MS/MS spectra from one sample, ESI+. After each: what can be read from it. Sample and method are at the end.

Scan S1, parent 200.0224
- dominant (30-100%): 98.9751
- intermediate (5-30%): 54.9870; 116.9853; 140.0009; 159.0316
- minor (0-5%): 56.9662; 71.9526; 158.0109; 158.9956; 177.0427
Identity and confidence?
Probably not a sample metabolite as such: calcium adduct ion, CaC6H10NO4+. (p = 0.80). It comes off at 0.1 min.

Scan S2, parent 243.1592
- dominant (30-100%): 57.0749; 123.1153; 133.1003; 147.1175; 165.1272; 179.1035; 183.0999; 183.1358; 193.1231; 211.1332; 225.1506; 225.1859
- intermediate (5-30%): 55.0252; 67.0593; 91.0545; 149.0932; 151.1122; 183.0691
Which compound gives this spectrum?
Assigned ions: 211.1332 C12H19O3+, 165.1272 C11H17O+. Ion formula C13H23O4+; adduct and structure open. It comes off at 0.5 min.

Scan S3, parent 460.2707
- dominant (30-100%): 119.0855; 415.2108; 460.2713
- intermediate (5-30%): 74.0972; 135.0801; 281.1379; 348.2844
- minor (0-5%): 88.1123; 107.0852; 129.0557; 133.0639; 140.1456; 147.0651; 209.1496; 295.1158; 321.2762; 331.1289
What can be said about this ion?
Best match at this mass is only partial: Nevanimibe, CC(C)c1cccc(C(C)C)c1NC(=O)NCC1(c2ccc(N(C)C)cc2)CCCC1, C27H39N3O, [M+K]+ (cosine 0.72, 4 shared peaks). Precursor loses C2H7N to 415.2108. Low-mass fragments fit 119.0855 C9H11+, 74.0972 C4H12N+. It comes off at 0.8 min.

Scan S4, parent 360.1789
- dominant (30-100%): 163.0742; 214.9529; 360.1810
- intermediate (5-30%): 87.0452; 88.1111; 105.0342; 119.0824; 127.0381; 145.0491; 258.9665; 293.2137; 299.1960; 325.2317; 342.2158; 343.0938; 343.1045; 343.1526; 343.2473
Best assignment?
Best ion formula, uncertain: C20H26NO5+. A better scan would help confirm this. (p = 0.79). It comes off at 0.7 min.

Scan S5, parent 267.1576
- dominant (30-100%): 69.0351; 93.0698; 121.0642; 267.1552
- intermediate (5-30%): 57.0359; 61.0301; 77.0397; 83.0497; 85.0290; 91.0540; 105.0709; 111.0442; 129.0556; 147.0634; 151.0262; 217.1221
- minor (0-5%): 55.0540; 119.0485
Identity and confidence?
Low-mass fragments fit 111.0442 C6H7O2+, 93.0698 C7H9+, 91.0540 C7H7+, 85.0290 C4H5O2+, 83.0497 C5H7O+. It comes off at 0.5 min.

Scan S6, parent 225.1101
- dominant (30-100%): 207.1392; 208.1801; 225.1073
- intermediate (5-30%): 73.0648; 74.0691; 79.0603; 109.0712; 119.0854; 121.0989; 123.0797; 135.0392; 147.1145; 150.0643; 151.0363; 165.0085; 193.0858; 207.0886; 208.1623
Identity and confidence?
Best ion formula, uncertain: C10H18NaO4+. The call may need more than this one scan. It comes off at 0.5 min.

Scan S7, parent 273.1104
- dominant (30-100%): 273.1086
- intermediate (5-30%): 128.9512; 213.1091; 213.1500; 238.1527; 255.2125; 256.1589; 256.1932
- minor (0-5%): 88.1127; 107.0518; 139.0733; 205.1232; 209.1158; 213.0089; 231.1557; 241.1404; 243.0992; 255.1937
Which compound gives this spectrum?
Ion formula C14H18NaO4+; adduct and structure open. Another ion of the same compound would help confirm this. It comes off at 0.5 min.

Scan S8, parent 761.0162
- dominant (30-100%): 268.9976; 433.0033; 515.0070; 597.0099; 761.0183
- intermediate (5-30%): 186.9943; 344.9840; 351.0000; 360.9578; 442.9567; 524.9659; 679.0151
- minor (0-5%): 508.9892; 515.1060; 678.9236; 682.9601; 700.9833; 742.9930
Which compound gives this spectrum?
Probably not a sample metabolite as such: salt cluster ion, C18H27O18Na10+. (p = 0.86). It comes off at 0.4 min.

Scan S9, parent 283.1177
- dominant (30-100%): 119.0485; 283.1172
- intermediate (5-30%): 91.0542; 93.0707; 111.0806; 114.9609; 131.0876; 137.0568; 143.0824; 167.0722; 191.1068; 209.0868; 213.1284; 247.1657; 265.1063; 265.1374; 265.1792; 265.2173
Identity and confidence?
Fragments: 265.1063 C14H17O5+, 119.0485 C8H7O+. C14H19O6+; most likely C14H18O6 as [M+H]+. No structure assigned. (p = 0.72). It comes off at 0.5 min.

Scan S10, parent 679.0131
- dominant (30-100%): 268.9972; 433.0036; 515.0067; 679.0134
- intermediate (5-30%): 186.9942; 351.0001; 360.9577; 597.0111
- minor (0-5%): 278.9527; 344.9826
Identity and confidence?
Probably not a sample metabolite as such: salt cluster ion, C16H24O16Na9+. (p = 0.87). It comes off at 0.4 min.

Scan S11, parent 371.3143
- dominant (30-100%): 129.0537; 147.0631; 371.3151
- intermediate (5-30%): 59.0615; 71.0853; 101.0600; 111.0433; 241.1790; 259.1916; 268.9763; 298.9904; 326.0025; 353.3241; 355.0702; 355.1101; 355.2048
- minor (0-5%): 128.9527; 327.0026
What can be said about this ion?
Low-mass fragments fit 101.0600 C5H9O2+, 71.0853 C5H11+. It comes off at 0.1 min.

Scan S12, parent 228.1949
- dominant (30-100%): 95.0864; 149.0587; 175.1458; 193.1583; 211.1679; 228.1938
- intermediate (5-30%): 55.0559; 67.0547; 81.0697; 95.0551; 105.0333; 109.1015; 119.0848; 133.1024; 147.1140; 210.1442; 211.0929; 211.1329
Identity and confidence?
Assigned ions: 211.1679 C13H23O2+, 193.1583 C13H21O+, 119.0848 C9H11+, 109.1015 C8H13+, 81.0697 C6H9+, 67.0547 C5H7+. Ion formula C13H26NO2+; adduct and structure open. It comes off at 0.5 min.

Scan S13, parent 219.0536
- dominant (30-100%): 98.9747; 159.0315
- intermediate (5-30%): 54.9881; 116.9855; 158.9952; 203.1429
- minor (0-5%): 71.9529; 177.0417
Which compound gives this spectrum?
Likely metal adduct ion. (p = 0.60). It comes off at 0.1 min.

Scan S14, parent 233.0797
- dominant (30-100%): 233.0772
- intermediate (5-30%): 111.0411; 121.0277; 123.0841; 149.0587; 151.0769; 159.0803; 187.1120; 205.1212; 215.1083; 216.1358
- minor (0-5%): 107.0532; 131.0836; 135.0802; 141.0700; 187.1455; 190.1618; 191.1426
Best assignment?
Low-mass fragments fit 141.0700 C11H9+, 135.0802 C9H11O+. It comes off at 0.5 min.

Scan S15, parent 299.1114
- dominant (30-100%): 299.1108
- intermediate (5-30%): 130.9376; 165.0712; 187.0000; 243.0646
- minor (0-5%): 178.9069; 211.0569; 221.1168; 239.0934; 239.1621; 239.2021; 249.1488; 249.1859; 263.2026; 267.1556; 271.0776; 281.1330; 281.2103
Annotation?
Precursor loses C2H4 to 271.0776. It comes off at 0.5 min.

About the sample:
Organism or sample type: Homo sapiens
Medium: delipidated serum DMEM
Strain: Huh7 Lok cell line
Dose: 200 uM
Method: QTOF positive mode
Time: 24 h
Genotype: non-target control
Treatment: oleic acid
Material: cells
Project: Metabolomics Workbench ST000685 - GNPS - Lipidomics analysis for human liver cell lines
